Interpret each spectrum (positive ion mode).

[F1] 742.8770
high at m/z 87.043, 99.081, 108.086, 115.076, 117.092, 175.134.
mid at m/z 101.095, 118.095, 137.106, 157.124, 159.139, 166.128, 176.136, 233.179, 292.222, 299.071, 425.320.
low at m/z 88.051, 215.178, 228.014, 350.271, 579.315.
Small ions: 117.092 C6H13O2+, 115.076 C6H11O2+, 99.081 C6H11O+. No formula scored well. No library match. RT = 555 s

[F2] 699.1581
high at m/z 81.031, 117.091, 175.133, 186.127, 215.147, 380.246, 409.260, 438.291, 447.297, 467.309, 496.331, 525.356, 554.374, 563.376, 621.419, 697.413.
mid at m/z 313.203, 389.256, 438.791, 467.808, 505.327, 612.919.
Small ions: 117.091 C6H13O2+. No formula scored well. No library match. RT = 556 s

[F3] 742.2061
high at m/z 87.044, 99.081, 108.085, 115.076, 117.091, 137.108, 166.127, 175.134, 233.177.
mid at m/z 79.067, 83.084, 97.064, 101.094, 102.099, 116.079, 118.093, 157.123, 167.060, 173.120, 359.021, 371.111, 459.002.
Small ions: 137.108 C8H13N2+, 115.076 C6H11O2+, 99.081 C6H11O+, 87.044 C4H7O2+. No formula scored well. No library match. RT = 569 s

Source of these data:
Species: Homo sapiens
MS platform: maXis
Run details: extract: 90% ethanol; treatment: antibiotic use: Never; material: stool; cesarean delivery: No; clinical group: rotavirus vaccine responder
Study: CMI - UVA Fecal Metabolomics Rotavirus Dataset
